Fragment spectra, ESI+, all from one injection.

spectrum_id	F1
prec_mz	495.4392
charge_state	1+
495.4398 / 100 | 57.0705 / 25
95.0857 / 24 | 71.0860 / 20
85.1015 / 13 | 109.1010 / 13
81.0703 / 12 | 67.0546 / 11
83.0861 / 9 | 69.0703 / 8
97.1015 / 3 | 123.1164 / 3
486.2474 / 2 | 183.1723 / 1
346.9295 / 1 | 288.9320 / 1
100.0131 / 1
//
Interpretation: Ion formula probably C31H59O4+. Retention time: 15.8 min.
Assigned peaks: 57.0705: C4H9+ | 67.0546: C5H7+ | 69.0703: C5H9+ | 71.0860: C5H11+ | 81.0703: C6H9+ | 83.0861: C6H11+ | 85.1015: C6H13+ | 95.0857: C7H11+ | 97.1015: C7H13+ | 109.1010: C8H13+ | 123.1164: C9H15+ | 495.4398: C31H59O4+ precursor

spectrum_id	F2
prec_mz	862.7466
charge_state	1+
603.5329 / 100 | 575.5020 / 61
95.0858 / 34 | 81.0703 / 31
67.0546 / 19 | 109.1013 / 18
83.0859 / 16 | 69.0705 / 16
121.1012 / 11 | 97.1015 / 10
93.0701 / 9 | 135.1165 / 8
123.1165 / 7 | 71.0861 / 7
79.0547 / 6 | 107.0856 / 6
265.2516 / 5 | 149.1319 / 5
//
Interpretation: Ion formula probably C53H100NO7+. This ion alone may not settle the call. Retention time: 15.4 min.
Assigned peaks: 67.0546: C5H7+ | 69.0705: C5H9+ | 71.0861: C5H11+ | 79.0547: C6H7+ | 81.0703: C6H9+ | 83.0859: C6H11+ | 93.0701: C7H9+ | 95.0858: C7H11+ | 97.1015: C7H13+ | 107.0856: C8H11+ | 109.1013: C8H13+ | 121.1012: C9H13+ | 123.1165: C9H15+ | 135.1165: C10H15+ | 149.1319: C11H17+ | 575.5020: C37H67O4+ | 603.5329: C39H71O4+

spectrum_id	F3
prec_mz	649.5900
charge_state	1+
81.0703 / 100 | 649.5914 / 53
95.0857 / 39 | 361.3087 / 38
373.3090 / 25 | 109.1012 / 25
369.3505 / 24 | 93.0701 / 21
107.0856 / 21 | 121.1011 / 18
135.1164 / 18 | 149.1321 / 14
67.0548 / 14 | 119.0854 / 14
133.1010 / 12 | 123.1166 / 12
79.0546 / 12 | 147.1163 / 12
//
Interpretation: A weak lead: CE 18:2, C45H76O2, [M+H]+. Retention time: 16.2 min.
Assigned peaks: 67.0548: C5H7+ | 79.0546: C6H7+ | 81.0703: C6H9+ | 93.0701: C7H9+ | 95.0857: C7H11+ | 107.0856: C8H11+ | 109.1012: C8H13+ | 119.0854: C9H11+ | 121.1011: C9H13+ | 123.1166: C9H15+ | 133.1010: C10H13+ | 135.1164: C10H15+ | 147.1163: C11H15+ | 149.1321: C11H17+ | 369.3505: C27H45+ | 373.3090: C25H41O2+ | 649.5914: C45H77O2+ precursor

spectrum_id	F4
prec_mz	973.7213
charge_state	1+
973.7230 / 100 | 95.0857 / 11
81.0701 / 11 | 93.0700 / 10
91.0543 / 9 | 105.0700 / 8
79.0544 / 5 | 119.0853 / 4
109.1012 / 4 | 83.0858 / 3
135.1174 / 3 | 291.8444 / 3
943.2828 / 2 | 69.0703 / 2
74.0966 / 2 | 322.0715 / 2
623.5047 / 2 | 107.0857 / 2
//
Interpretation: Ion formula probably C63H98NaO6+. Retention time: 15.2 min.
Assigned peaks: 69.0703: C5H9+ | 79.0544: C6H7+ | 81.0701: C6H9+ | 83.0858: C6H11+ | 91.0543: C7H7+ | 93.0700: C7H9+ | 95.0857: C7H11+ | 105.0700: C8H9+ | 107.0857: C8H11+ | 109.1012: C8H13+ | 119.0853: C9H11+ | 135.1174: C10H15+ | 623.5047: C41H67O4+ | 973.7230: C63H98NaO6+ precursor

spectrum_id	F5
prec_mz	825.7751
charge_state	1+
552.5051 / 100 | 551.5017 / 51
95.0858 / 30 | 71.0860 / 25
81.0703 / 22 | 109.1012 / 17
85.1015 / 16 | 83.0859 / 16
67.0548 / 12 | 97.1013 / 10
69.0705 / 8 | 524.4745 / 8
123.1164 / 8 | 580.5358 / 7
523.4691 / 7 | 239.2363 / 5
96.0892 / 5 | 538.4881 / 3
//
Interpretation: By mass alone: 123.1164 C9H15+, 109.1012 C8H13+, 97.1013 C7H13+, 95.0858 C7H11+, 85.1015 C6H13+, 83.0859 C6H11+, 81.0703 C6H9+, 71.0860 C5H11+, 69.0705 C5H9+, 67.0548 C5H7+. No confident formula. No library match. Retention time: 16.4 min.

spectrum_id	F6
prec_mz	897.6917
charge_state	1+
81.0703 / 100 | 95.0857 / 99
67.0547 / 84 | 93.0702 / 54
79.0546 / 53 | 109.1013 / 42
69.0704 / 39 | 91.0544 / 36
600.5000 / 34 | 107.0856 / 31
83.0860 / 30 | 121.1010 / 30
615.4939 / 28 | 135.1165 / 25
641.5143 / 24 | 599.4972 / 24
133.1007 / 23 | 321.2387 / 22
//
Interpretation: Ion C57H94NaO6+, likely [M+Na]+ of C57H94O6; structure open. Likely class: Glycerolipids. Retention time: 15.1 min.
Assigned peaks: 67.0547: C5H7+ | 69.0704: C5H9+ | 79.0546: C6H7+ | 81.0703: C6H9+ | 83.0860: C6H11+ | 91.0544: C7H7+ | 93.0702: C7H9+ | 95.0857: C7H11+ | 107.0856: C8H11+ | 109.1013: C8H13+ | 121.1010: C9H13+ | 133.1007: C10H13+ | 135.1165: C10H15+ | 615.4939: C37H68NaO5+

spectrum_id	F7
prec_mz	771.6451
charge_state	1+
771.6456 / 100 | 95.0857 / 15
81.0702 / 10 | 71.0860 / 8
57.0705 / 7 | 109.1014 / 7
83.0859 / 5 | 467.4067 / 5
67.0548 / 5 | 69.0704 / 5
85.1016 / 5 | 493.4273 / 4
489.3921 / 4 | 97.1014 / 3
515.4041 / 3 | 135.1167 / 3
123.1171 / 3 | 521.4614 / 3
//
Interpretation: Ion C47H88NaO6+, likely [M+Na]+ of C47H88O6; structure open. Likely class: Glycerolipids. Retention time: 15.4 min.
Assigned peaks: 57.0705: C4H9+ | 67.0548: C5H7+ | 69.0704: C5H9+ | 71.0860: C5H11+ | 81.0702: C6H9+ | 83.0859: C6H11+ | 85.1016: C6H13+ | 95.0857: C7H11+ | 97.1014: C7H13+ | 109.1014: C8H13+ | 123.1171: C9H15+ | 135.1167: C10H15+ | 467.4067: C27H56NaO4+ | 489.3921: C29H54NaO4+ | 493.4273: C31H57O4+ | 771.6456: C47H88NaO6+ precursor

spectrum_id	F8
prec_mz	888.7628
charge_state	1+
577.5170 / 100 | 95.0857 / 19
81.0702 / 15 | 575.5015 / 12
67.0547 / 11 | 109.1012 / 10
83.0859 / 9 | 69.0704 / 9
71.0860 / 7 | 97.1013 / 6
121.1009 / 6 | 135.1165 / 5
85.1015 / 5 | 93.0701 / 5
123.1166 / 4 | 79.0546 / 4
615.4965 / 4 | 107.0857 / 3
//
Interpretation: The ion is C55H102NO7+. Retention time: 15.6 min.

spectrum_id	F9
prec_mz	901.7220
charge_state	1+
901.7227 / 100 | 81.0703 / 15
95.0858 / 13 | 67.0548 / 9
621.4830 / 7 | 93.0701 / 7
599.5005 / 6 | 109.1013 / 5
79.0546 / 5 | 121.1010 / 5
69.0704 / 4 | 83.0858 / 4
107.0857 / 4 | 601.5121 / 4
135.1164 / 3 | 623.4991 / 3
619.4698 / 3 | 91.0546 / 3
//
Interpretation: Ion formula probably C57H98NaO6+. Retention time: 15.5 min.
Assigned peaks: 67.0548: C5H7+ | 69.0704: C5H9+ | 79.0546: C6H7+ | 81.0703: C6H9+ | 83.0858: C6H11+ | 91.0546: C7H7+ | 93.0701: C7H9+ | 95.0858: C7H11+ | 107.0857: C8H11+ | 109.1013: C8H13+ | 121.1010: C9H13+ | 135.1164: C10H15+ | 599.5005: C37H68NaO4+ | 619.4698: C39H64NaO4+ | 623.4991: C39H68NaO4+ | 901.7227: C57H98NaO6+ precursor

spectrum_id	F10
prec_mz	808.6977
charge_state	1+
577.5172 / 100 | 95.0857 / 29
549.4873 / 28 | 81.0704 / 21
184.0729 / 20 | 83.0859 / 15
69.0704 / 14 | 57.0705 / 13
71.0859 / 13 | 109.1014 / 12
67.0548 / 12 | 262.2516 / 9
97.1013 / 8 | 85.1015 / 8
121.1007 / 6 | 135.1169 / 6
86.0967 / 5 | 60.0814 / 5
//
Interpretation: By mass alone: 135.1169 C10H15+, 121.1007 C9H13+, 109.1014 C8H13+, 97.1013 C7H13+, 95.0857 C7H11+, 85.1015 C6H13+, 83.0859 C6H11+, 81.0704 C6H9+, 71.0859 C5H11+, 69.0704 C5H9+, 67.0548 C5H7+, 57.0705 C4H9+. No confident formula. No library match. Retention time: 15.2 min.

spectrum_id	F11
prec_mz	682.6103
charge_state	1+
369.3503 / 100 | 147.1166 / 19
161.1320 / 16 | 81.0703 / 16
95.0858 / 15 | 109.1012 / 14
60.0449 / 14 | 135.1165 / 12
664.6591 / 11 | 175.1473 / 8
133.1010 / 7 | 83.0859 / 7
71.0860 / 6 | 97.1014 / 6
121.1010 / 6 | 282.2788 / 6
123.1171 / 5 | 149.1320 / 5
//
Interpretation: The ion is C45H80NO3+. Retention time: 14.9 min.

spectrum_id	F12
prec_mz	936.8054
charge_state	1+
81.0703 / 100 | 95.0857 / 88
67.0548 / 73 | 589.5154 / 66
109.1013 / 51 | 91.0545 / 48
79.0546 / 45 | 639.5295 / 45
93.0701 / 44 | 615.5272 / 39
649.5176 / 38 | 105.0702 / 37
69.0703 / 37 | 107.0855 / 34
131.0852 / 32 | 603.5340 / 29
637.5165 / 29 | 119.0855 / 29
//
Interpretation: By mass alone: 131.0852 C10H11+, 119.0855 C9H11+, 109.1013 C8H13+, 107.0855 C8H11+, 105.0702 C8H9+, 95.0857 C7H11+, 93.0701 C7H9+, 91.0545 C7H7+, 81.0703 C6H9+, 79.0546 C6H7+, 69.0703 C5H9+, 67.0548 C5H7+. Often a marker: 91.0545 (benzyl or tropylium); isomers are possible. No confident formula. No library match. Retention time: 15.8 min.

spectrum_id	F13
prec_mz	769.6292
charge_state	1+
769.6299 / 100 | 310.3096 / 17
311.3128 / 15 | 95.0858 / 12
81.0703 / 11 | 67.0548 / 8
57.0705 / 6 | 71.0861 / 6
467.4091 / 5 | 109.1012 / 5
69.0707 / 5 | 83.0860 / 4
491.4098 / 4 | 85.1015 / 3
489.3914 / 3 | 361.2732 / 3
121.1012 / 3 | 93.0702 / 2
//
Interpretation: The ion is C47H86NaO6+. Likely class: Glycerolipids. Retention time: 15.1 min.
Assigned peaks: 57.0705: C4H9+ | 67.0548: C5H7+ | 69.0707: C5H9+ | 71.0861: C5H11+ | 81.0703: C6H9+ | 83.0860: C6H11+ | 85.1015: C6H13+ | 93.0702: C7H9+ | 95.0858: C7H11+ | 109.1012: C8H13+ | 121.1012: C9H13+ | 489.3914: C29H54NaO4+ | 491.4098: C31H55O4+ | 769.6299: C47H86NaO6+ precursor

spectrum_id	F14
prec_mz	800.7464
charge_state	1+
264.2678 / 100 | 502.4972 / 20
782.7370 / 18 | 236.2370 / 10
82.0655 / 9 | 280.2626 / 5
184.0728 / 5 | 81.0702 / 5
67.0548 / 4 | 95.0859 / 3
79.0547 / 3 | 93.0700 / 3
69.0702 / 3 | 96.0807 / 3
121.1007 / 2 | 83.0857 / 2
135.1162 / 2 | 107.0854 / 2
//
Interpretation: Mass differences fit H2O to 782.7370. By mass alone: 82.0655 C5H8N+. No confident formula. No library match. Retention time: 15.2 min.

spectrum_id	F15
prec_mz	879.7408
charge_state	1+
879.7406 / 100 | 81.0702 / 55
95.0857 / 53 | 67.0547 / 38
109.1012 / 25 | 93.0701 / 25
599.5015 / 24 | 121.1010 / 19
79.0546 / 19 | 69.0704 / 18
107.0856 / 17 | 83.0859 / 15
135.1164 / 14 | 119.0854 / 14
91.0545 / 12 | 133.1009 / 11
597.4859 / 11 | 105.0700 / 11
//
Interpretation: Ion formula probably C57H99O6+. Retention time: 15.5 min.
Assigned peaks: 67.0547: C5H7+ | 69.0704: C5H9+ | 79.0546: C6H7+ | 81.0702: C6H9+ | 83.0859: C6H11+ | 91.0545: C7H7+ | 93.0701: C7H9+ | 95.0857: C7H11+ | 105.0700: C8H9+ | 107.0856: C8H11+ | 109.1012: C8H13+ | 119.0854: C9H11+ | 121.1010: C9H13+ | 133.1009: C10H13+ | 135.1164: C10H15+ | 597.4859: C39H65O4+ | 599.5015: C39H67O4+ | 879.7406: C57H99O6+ precursor

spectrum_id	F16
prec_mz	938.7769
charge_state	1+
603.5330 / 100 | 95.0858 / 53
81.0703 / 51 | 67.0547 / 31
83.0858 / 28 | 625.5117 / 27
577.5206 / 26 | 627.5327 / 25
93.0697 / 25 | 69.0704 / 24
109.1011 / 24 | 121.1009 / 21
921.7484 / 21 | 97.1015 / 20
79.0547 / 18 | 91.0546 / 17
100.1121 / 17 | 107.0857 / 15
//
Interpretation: By mass alone: 121.1009 C9H13+, 109.1011 C8H13+, 107.0857 C8H11+, 100.1121 C6H14N+, 97.1015 C7H13+, 95.0858 C7H11+, 93.0697 C7H9+, 91.0546 C7H7+, 83.0858 C6H11+, 81.0703 C6H9+, 79.0547 C6H7+, 69.0704 C5H9+, 67.0547 C5H7+. Often a marker: 91.0546 (benzyl or tropylium); isomers are possible. No confident formula. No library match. Retention time: 15.4 min.

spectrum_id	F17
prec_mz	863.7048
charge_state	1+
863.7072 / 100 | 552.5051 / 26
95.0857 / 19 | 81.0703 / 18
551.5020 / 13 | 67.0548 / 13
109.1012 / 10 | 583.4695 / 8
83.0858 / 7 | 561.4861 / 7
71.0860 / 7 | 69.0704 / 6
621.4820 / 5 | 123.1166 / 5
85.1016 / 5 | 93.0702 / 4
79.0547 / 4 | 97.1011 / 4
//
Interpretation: Ion formula probably C54H96NaO6+. Retention time: 15.6 min.
Assigned peaks: 67.0548: C5H7+ | 69.0704: C5H9+ | 71.0860: C5H11+ | 79.0547: C6H7+ | 81.0703: C6H9+ | 83.0858: C6H11+ | 85.1016: C6H13+ | 93.0702: C7H9+ | 95.0857: C7H11+ | 97.1011: C7H13+ | 109.1012: C8H13+ | 123.1166: C9H15+ | 583.4695: C36H64NaO4+ | 863.7072: C54H96NaO6+ precursor

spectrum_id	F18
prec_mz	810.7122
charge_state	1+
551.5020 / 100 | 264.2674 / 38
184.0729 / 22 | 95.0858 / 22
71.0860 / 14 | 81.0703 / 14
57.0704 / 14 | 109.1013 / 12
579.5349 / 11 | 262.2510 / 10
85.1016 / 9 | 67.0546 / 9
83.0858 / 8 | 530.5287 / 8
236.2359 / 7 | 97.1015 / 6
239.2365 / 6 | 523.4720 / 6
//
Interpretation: By mass alone: 109.1013 C8H13+, 97.1015 C7H13+, 95.0858 C7H11+, 85.1016 C6H13+, 83.0858 C6H11+, 81.0703 C6H9+, 71.0860 C5H11+, 67.0546 C5H7+, 57.0704 C4H9+. No confident formula. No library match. Retention time: 15.5 min.

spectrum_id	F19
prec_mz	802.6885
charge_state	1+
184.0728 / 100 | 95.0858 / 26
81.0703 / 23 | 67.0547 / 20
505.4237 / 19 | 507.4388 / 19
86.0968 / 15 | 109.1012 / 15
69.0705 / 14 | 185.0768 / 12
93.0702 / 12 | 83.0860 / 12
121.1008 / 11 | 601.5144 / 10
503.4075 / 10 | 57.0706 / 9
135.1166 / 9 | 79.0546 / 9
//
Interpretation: By mass alone: 135.1166 C10H15+, 121.1008 C9H13+, 109.1012 C8H13+, 95.0858 C7H11+, 93.0702 C7H9+, 86.0968 C5H12N+, 83.0860 C6H11+, 81.0703 C6H9+, 79.0546 C6H7+, 69.0705 C5H9+, 67.0547 C5H7+, 57.0706 C4H9+. No confident formula. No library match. Retention time: 15.0 min.

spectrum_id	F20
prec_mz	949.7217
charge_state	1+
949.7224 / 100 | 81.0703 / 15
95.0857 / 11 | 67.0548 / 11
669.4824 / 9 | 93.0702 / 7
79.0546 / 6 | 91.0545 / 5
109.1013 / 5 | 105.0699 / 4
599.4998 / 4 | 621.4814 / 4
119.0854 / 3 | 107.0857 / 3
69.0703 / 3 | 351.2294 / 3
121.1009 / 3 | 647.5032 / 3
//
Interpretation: Ion formula probably C61H98NaO6+. Retention time: 15.2 min.
Assigned peaks: 67.0548: C5H7+ | 69.0703: C5H9+ | 79.0546: C6H7+ | 81.0703: C6H9+ | 91.0545: C7H7+ | 93.0702: C7H9+ | 95.0857: C7H11+ | 105.0699: C8H9+ | 107.0857: C8H11+ | 109.1013: C8H13+ | 119.0854: C9H11+ | 121.1009: C9H13+ | 351.2294: C22H32NaO2+ | 599.4998: C37H68NaO4+ | 949.7224: C61H98NaO6+ precursor

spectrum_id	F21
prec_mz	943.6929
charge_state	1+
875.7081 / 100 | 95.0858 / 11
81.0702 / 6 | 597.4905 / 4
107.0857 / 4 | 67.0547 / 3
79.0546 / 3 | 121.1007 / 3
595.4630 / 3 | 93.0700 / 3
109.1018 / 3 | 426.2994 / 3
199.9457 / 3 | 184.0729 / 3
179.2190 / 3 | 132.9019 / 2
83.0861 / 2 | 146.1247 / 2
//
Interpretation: By mass alone: 95.0858 C7H11+, 81.0702 C6H9+. No confident formula. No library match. Retention time: 15.6 min.

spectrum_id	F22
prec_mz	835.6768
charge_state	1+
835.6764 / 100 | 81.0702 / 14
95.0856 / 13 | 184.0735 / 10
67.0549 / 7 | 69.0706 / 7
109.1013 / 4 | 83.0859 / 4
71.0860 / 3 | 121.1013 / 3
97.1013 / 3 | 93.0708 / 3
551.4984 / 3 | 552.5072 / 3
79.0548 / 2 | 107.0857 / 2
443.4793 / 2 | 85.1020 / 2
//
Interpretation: By mass alone: 121.1013 C9H13+, 109.1013 C8H13+, 107.0857 C8H11+, 97.1013 C7H13+, 95.0856 C7H11+, 85.1020 C6H13+, 83.0859 C6H11+, 81.0702 C6H9+, 79.0548 C6H7+, 71.0860 C5H11+, 69.0706 C5H9+, 67.0549 C5H7+. No confident formula. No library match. Retention time: 15.4 min.

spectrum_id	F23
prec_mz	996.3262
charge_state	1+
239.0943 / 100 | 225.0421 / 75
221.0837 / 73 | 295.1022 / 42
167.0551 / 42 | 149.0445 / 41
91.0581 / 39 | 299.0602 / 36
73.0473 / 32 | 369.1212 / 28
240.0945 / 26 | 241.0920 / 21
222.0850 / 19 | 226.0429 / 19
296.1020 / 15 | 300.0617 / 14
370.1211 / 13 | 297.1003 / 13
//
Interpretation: Likely siloxane background ion. Retention time: 15.2 min.

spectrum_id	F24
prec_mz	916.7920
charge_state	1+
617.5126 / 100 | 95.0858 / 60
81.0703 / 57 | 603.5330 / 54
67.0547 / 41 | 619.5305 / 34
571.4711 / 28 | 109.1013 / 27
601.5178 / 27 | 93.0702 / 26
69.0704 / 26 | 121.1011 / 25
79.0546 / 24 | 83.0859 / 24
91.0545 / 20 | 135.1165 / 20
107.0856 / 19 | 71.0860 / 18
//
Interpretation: Ion formula probably C57H106NO7+. Retention time: 15.0 min.
Assigned peaks: 67.0547: C5H7+ | 69.0704: C5H9+ | 71.0860: C5H11+ | 79.0546: C6H7+ | 81.0703: C6H9+ | 83.0859: C6H11+ | 91.0545: C7H7+ | 93.0702: C7H9+ | 95.0858: C7H11+ | 107.0856: C8H11+ | 109.1013: C8H13+ | 121.1011: C9H13+ | 135.1165: C10H15+ | 571.4711: C37H63O4+ | 601.5178: C39H69O4+ | 603.5330: C39H71O4+ | 617.5126: C39H69O5+ | 619.5305: C39H71O5+

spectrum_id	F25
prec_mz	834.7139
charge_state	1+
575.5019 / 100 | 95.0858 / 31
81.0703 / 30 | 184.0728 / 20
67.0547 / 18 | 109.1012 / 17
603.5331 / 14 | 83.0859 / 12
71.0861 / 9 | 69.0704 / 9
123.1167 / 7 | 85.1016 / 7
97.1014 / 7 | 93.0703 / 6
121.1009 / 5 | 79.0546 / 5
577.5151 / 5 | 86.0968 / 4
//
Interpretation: Ion formula probably C51H96NO7+. This ion alone may not settle the call. Retention time: 15.1 min.
Assigned peaks: 67.0547: C5H7+ | 69.0704: C5H9+ | 71.0861: C5H11+ | 79.0546: C6H7+ | 81.0703: C6H9+ | 83.0859: C6H11+ | 85.1016: C6H13+ | 93.0703: C7H9+ | 95.0858: C7H11+ | 97.1014: C7H13+ | 109.1012: C8H13+ | 121.1009: C9H13+ | 123.1167: C9H15+ | 184.0728: C9H12O4+• | 575.5019: C37H67O4+ | 603.5331: C39H71O4+

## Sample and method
Species: Homo sapiens
Instrument: Q-Exactive HF
Time: before training
Treatment: before mindfulness training (control)
Dataset: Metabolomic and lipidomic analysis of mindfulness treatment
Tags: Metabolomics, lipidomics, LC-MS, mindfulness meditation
